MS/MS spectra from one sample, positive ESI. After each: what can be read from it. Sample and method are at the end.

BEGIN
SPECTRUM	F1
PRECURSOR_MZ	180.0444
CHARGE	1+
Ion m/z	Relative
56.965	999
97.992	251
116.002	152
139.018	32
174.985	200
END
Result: Probably not a sample metabolite as such: calcium adduct ion, CaC6H10N3O+. Confidence 0.59. RT = 249 s

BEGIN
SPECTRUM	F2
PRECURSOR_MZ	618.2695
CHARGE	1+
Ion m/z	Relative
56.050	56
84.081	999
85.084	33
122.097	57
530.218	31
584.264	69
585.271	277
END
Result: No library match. Ranked ion formulas (unconfirmed): C35H40NO9+ (score 0.46, explains 92%). Low-mass fragments fit 122.097 C8H12N+, 84.081 C5H10N+, 56.050 C3H6N+. RT = 247 s

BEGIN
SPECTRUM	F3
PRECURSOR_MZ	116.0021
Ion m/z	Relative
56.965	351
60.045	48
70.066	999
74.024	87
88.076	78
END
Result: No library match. No confident formula. RT = 258 s

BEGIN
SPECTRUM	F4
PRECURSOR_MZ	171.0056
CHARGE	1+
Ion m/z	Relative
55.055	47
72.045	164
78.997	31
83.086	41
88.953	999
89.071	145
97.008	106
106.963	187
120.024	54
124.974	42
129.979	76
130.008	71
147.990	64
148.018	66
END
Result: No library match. No confident formula. RT = 266 s

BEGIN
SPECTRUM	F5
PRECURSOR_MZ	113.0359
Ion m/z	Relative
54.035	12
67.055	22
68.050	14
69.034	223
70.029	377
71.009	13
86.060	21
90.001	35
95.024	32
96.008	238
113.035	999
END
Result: [M+H]+ of C4H4N2O2; best candidate, uncertain: Uracil, O=c1cc[nH]c(=O)[nH]1. Confidence 0.52. RT = 283 s.
Candidates for C4H4N2O2 [M+H]+, with the chance of each: Uracil, O=c1cc[nH]c(=O)[nH]1 (52%); other (48%)
Peaks: 70.029 = C3H4NO+ loss of HNCO; 95.024 = C4H3N2O+ loss of H2O; 96.008 = C4H2NO2+ loss of NH3; 113.035 = precursor

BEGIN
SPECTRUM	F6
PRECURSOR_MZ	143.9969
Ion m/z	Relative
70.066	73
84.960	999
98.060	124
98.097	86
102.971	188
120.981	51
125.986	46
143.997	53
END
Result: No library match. No confident formula. RT = 272 s

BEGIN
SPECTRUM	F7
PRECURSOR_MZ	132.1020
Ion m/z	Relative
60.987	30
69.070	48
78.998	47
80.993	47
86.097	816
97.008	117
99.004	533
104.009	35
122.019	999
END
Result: Composition C6H14NO2+; not identified further. Some main peaks are unassigned, so the spectrum may be mixed. RT = 281 s

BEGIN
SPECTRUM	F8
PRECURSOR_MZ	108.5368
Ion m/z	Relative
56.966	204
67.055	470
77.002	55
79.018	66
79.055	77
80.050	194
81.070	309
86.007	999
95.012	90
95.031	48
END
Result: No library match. No confident formula. RT = 261 s

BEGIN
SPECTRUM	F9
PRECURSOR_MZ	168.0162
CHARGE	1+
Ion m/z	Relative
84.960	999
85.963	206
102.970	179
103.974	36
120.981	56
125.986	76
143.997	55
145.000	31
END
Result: Reads as inorganic or metal-containing ion. Confidence 0.80. RT = 284 s

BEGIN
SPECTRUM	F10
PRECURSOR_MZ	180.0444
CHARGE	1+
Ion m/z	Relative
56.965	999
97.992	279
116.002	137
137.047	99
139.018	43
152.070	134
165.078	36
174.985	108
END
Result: Probably not a sample metabolite as such: calcium adduct ion, CaC6H10N3O+. Confidence 0.59. RT = 281 s

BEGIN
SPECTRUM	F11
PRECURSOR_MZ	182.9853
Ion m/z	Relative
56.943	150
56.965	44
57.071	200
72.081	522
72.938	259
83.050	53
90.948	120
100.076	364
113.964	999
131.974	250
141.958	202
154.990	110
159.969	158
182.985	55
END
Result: Probably not a sample metabolite as such: iron adduct ion, FeC5H7N2O2+. Confidence 0.82. RT = 274 s

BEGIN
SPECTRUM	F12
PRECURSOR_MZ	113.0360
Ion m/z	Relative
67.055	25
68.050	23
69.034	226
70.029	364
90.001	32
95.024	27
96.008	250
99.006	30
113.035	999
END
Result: [M+H]+ of C4H4N2O2; best candidate, uncertain: Uracil, O=c1cc[nH]c(=O)[nH]1. Confidence 0.52. RT = 249 s.
Candidates for C4H4N2O2 [M+H]+, with the chance of each: Uracil, O=c1cc[nH]c(=O)[nH]1 (52%); other (48%)
Peaks: 70.029 = C3H4NO+ loss of HNCO; 95.024 = C4H3N2O+ loss of H2O; 96.008 = C4H2NO2+ loss of NH3; 113.035 = precursor

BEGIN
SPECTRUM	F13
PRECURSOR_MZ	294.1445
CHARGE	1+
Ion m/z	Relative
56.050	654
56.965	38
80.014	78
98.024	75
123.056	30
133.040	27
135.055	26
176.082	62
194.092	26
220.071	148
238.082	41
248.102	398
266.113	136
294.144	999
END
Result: Ion C14H20N3O4+, likely [M+H]+ of C14H19N3O4; structure open. Confidence 0.74. RT = 284 s.
Peaks: 56.050 = C3H6N+; 80.014 = C4H2NO+; 98.024 = C4H4NO2+; 123.056 = C6H7N2O+; 133.040 = C7H5N2O+; 176.082 = C9H10N3O+; 220.071 = C10H10N3O3+ loss of C4H10O; 238.082 = C10H12N3O4+ loss of C4H8; 248.102 = C12H14N3O3+ loss of C2H6O; 266.113 = C12H16N3O4+ loss of C2H4; 294.144 = precursor

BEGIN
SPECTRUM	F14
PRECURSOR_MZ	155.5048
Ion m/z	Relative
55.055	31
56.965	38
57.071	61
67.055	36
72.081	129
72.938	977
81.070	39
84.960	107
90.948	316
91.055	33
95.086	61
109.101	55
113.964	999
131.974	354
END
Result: Reads as inorganic or metal-containing ion. Confidence 0.80. RT = 250 s

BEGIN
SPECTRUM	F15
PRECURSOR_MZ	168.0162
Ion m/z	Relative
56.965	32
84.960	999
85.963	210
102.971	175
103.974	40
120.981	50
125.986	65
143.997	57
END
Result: Reads as inorganic or metal-containing ion. Confidence 0.80. RT = 257 s

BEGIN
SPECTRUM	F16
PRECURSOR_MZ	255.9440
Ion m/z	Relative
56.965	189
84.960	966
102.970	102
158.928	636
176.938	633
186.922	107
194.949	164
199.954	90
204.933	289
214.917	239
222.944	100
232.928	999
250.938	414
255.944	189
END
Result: Reads as inorganic or metal-containing ion. Confidence 0.80. RT = 250 s

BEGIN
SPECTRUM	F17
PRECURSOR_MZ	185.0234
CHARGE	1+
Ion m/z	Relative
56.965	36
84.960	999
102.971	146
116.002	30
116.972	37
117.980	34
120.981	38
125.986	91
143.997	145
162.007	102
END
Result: Probably not a sample metabolite as such: calcium adduct ion, CaC5H9N2O3+. Confidence 0.93. RT = 267 s

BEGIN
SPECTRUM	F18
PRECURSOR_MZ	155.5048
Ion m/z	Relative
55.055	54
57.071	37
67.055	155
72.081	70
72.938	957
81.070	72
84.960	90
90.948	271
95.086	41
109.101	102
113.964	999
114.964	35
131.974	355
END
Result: Reads as inorganic or metal-containing ion. Confidence 0.80. RT = 284 s

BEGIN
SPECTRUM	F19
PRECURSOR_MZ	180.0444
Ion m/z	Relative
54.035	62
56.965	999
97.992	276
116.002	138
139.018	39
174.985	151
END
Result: Probably not a sample metabolite as such: calcium adduct ion, CaC6H10N3O+. Confidence 0.59. RT = 259 s

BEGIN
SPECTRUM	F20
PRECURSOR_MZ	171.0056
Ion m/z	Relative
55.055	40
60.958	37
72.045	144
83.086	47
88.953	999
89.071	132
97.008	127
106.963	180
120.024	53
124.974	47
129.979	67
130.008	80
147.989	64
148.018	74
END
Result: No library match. No confident formula. RT = 255 s

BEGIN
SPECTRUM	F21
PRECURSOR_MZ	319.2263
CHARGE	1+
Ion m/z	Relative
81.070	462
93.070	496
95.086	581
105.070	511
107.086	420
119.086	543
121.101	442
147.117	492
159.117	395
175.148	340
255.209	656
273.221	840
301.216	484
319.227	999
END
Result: Ion C20H31O3+, likely [M+H]+ of C20H30O3; structure open. Class: Prenol lipids. Confidence 0.80. RT = 275 s.
Candidates, with the chance of each: C=C1CCC2C(C)(C(=O)O)CCCC2(C)C1CCC(=CCO)CO as [M+H-H2O]+ (7%); Isosteviol, CC12CCC3C(CCC4C(C)(C(=O)O)CCCC34C)(CC1=O)C2 as [M+H]+ (5%); Steviol, C=C1CC23CCC4C(C)(C(=O)O)CCCC4(C)C2CCC1(O)C3 as [M+H]+ (5%); other (83%)
Peaks: 81.070 = C6H9+; 93.070 = C7H9+; 95.086 = C7H11+; 105.070 = C8H9+; 107.086 = C8H11+; 119.086 = C9H11+; 121.101 = C9H13+; 147.117 = C11H15+; 159.117 = C12H15+; 175.148 = C13H19+; 273.221 = C19H29O+ loss of CH2O2; 301.216 = C20H29O2+ loss of H2O; 319.227 = precursor

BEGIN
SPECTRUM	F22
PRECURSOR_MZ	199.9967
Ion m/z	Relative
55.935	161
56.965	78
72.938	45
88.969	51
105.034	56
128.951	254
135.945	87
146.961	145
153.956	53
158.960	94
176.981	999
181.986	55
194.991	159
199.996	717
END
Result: Reads as inorganic or metal-containing ion. Confidence 0.80. RT = 266 s

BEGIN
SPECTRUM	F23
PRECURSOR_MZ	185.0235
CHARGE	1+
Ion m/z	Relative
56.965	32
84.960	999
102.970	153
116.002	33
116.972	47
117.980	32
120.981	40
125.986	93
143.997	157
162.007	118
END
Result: Probably not a sample metabolite as such: calcium adduct ion, CaC5H9N2O3+. Confidence 0.93. RT = 277 s

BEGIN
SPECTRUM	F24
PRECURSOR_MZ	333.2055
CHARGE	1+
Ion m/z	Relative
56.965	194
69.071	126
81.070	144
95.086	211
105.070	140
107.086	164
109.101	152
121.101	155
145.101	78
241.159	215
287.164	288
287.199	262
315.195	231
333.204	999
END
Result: Ion C20H29O4+, likely [M+H]+ of C20H28O4; structure open. Confidence 0.82. RT = 265 s.
Candidates for C20H28O4 [M+H]+, with the chance of each: C=C1CC23CC1CCC2C12CCCC(C)(COC1O)C2C3C(=O)O (9%); Gibberellin A12, C=C1CC23CC1CCC2C1(C)CCCC(C)(C(=O)O)C1C3C(=O)O (9%); other (82%)
Peaks: 69.071 = C5H9+; 81.070 = C6H9+; 95.086 = C7H11+; 105.070 = C8H9+; 107.086 = C8H11+; 109.101 = C8H13+; 121.101 = C9H13+; 145.101 = C11H13+; 241.159 = C17H21O+ loss of C3H8O3; 287.164 = C18H23O3+ loss of C2H6O; 315.195 = C20H27O3+ loss of H2O; 333.204 = precursor

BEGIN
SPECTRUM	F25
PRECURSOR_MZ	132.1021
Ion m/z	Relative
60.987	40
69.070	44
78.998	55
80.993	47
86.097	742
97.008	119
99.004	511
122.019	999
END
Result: Composition C6H14NO2+; not identified further. Some main peaks are unassigned, so the spectrum may be mixed. RT = 270 s

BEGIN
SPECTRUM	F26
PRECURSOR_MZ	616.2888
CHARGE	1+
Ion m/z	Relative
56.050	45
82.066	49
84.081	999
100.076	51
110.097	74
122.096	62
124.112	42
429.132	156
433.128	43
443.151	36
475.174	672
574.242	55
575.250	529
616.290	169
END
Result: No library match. Ranked ion formulas (unconfirmed): C36H42NO8+ (score 0.09, explains 100%). Low-mass fragments fit 122.096 C8H12N+, 110.097 C7H12N+, 100.076 C5H10NO+, 84.081 C5H10N+. RT = 281 s

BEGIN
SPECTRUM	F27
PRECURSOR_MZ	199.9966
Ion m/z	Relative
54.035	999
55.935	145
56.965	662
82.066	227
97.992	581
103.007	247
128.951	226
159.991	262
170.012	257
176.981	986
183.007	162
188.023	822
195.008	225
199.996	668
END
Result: Reads as inorganic or metal-containing ion. A better scan would help confirm this. Confidence 0.78. RT = 253 s

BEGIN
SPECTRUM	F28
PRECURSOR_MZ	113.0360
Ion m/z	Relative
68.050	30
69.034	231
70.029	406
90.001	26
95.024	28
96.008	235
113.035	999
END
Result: [M+H]+ of C4H4N2O2; best candidate, uncertain: Uracil, O=c1cc[nH]c(=O)[nH]1. Confidence 0.52. RT = 260 s.
Candidates for C4H4N2O2 [M+H]+, with the chance of each: Uracil, O=c1cc[nH]c(=O)[nH]1 (52%); other (48%)
Peaks: 70.029 = C3H4NO+ loss of HNCO; 95.024 = C4H3N2O+ loss of H2O; 96.008 = C4H2NO2+ loss of NH3; 113.035 = precursor

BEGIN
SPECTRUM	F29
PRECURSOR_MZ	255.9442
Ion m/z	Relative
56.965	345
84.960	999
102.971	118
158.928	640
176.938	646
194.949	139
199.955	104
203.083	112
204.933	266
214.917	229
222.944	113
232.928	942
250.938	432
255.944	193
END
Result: Reads as inorganic or metal-containing ion. Confidence 0.80. RT = 276 s

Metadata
Mass spectrometer: Q Exactive Plus
Study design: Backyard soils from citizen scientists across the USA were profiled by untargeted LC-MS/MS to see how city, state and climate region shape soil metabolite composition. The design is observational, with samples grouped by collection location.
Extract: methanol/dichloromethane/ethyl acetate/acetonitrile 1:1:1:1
Setting: city: Ladera Ranch
Material: backyard soil
Method: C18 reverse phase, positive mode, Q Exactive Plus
State: CA
Study: Universtiy of Oklahoma USA soils 2019
Accession: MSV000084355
